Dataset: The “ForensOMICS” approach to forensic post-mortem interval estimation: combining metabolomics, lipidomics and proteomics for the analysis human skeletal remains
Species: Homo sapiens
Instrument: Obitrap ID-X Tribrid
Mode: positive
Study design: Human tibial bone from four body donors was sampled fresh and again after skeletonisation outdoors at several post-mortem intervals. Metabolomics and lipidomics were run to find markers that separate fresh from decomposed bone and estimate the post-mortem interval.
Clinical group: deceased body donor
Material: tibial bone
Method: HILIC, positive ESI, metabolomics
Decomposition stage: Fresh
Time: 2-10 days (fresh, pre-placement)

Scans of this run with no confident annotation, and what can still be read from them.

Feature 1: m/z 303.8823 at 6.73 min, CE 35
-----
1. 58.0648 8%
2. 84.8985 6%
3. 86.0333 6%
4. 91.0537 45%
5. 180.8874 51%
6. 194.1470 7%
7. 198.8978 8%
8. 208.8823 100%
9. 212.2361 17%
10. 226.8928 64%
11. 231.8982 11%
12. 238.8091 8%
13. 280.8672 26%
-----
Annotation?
Reads as inorganic or metal-containing ion. Estimated probability 0.80.

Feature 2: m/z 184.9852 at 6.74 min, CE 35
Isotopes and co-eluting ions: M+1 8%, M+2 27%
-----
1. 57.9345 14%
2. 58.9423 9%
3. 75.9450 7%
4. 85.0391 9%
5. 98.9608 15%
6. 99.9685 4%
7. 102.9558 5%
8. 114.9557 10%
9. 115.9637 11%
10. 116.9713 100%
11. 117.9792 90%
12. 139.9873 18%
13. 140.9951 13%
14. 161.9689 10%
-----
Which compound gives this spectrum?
Reads as inorganic or metal-containing ion. Estimated probability 0.80.

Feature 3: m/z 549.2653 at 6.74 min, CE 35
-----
1. 73.0280 12% [C3H5O2+]
2. 85.1006 9% [C6H13+]
3. 86.0962 8% [C5H12N+]
4. 87.0435 13% [C4H7O2+]
5. 89.0592 79% [C4H9O2+]
6. 117.0907 7% [C6H13O2+]
7. 133.0853 56% [C6H13O3+]
8. 136.0751 100% [C8H10NO+]
9. 177.1113 16% [C8H17O4+]
10. 197.1279 7% [C10H17N2O2+]
11. 223.1070 20% [C11H15N2O3+]
12. 225.1232 8% [C11H17N2O3+]
13. 238.1176 13% [C11H16N3O3+]
14. 429.2130 9%
15. 447.2228 20%
16. 457.2076 21%
17. 475.2186 12%
18. 532.2373 12% [C25H34N5O8+ loss of NH3]
-----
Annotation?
Likely formula C25H33N5O8 ([M+NH4]+, ion C25H37N6O8+). Estimated probability 0.70. The spectrum may be mixed.

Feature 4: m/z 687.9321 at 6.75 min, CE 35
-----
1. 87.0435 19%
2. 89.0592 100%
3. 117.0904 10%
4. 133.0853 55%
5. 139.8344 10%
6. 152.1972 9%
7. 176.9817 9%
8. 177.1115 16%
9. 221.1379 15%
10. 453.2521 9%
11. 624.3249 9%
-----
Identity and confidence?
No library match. Formula: undetermined. The spectrum may be mixed.

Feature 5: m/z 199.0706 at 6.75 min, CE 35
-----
1. 55.0539 16% [C4H7+]
2. 68.0491 16% [C4H6N+]
3. 68.9360 5%
4. 70.0647 11% [C4H8N+]
5. 72.0440 10% [C3H6NO+]
6. 74.0960 100%
7. 100.0751 29% [C5H10NO+ loss of C3HNO3]
8. 114.0544 49% [C5H8NO2+ loss of C3H3NO2]
9. 142.0492 21% [C6H8NO3+ loss of C2H3NO]
10. 173.8492 6%
-----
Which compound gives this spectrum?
The ion is C8H11N2O4+. A better scan would help confirm this. Estimated probability 0.97. The spectrum may be mixed.

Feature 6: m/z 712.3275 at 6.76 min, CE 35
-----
1. 89.0599 29%
2. 133.0861 15%
3. 134.0414 4%
4. 136.0761 100%
5. 171.1704 5%
6. 177.1033 7%
7. 177.1123 7%
8. 193.0974 5%
9. 197.1289 7%
10. 223.1086 18% [C14H13N3+•]
11. 245.9960 5%
12. 312.1551 8% [C15H18N7O+]
13. 429.2155 9% [C27H29N2O3+]
14. 447.2277 6%
15. 457.2097 8% [C28H29N2O4+]
16. 475.2214 12% [C28H31N2O5+]
17. 532.2433 61%
18. 604.7432 5%
-----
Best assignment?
Tentative composition C34H46N7O10+. Estimated probability 0.51. The spectrum may be mixed.

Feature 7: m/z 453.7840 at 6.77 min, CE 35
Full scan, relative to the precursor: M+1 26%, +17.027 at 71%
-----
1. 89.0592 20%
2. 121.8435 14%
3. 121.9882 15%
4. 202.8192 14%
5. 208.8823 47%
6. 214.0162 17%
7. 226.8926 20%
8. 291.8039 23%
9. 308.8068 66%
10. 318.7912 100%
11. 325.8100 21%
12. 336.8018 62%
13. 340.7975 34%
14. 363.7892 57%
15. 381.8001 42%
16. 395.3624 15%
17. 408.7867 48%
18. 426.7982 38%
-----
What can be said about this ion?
Reads as inorganic or metal-containing ion. Estimated probability 0.80.

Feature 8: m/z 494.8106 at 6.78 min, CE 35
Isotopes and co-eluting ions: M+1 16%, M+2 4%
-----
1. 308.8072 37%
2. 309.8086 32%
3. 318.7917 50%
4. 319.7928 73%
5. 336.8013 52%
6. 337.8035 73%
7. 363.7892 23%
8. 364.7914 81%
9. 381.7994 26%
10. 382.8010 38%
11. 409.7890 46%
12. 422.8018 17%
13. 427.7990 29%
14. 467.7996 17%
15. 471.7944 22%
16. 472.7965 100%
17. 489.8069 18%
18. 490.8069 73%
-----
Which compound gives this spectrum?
Reads as inorganic or metal-containing ion. Estimated probability 0.80.

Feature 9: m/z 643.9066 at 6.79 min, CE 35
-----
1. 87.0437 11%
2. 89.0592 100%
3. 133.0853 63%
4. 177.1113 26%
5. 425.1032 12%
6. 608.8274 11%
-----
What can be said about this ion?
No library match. Formula: undetermined. The spectrum may be mixed.

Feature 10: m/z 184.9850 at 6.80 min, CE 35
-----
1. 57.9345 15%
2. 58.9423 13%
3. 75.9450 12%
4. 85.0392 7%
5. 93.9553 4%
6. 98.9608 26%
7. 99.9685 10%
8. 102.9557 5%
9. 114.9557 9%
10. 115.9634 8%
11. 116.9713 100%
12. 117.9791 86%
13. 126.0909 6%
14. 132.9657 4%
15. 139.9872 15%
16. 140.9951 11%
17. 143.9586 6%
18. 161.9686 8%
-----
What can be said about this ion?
Reads as inorganic or metal-containing ion. Estimated probability 0.80.

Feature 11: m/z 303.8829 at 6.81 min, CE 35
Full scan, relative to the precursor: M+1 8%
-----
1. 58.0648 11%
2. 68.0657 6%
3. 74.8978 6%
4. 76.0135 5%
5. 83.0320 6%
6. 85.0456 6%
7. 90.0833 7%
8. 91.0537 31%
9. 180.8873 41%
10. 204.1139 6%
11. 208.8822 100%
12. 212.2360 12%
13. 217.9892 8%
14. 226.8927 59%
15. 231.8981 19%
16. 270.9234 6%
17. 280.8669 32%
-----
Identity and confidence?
Reads as inorganic or metal-containing ion. Estimated probability 0.80.

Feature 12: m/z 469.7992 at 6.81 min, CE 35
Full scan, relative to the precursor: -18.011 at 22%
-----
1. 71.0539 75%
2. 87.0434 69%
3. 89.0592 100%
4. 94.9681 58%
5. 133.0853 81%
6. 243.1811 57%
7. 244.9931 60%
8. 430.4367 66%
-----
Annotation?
Reads as inorganic or metal-containing ion. A better scan would help confirm this. Estimated probability 0.78.

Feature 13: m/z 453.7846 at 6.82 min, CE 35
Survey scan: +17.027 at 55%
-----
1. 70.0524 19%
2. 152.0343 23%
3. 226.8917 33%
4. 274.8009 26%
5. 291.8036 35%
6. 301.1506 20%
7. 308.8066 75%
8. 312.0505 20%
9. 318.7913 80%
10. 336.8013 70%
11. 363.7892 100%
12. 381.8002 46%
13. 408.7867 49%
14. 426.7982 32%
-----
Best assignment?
Reads as inorganic or metal-containing ion. Estimated probability 0.80.

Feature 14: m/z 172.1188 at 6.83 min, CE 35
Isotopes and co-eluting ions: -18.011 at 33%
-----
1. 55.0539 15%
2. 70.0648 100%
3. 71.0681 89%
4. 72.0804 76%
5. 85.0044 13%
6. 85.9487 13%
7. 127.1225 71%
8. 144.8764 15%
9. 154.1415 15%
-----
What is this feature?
Likely formula C6H13N5O ([M+H]+, ion C6H14N5O+). Some main peaks are unassigned, so the spectrum may be mixed.

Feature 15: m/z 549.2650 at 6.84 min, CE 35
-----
1. 73.0281 9% [C3H5O2+]
2. 85.1008 9% [C6H13+]
3. 87.0437 8% [C4H7O2+]
4. 89.0593 47% [C4H9O2+]
5. 133.0853 29% [C6H13O3+]
6. 136.0751 100% [C8H10NO+]
7. 177.1111 13% [C8H17O4+]
8. 197.1277 11% [C10H17N2O2+]
9. 221.0914 7% [C11H13N2O3+]
10. 221.1378 13%
11. 223.1069 23% [C11H15N2O3+]
12. 225.1225 10% [C11H17N2O3+]
13. 238.1180 10% [C11H16N3O3+]
14. 429.2127 9%
15. 447.2233 10%
16. 457.2073 11% [C23H29N4O6+ loss of C2H8N2O2]
17. 475.2184 12%
18. 532.2386 11% [C25H34N5O8+ loss of NH3]
-----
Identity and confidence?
Tentative composition C25H37N6O8+. Estimated probability 0.82. The spectrum may be mixed.
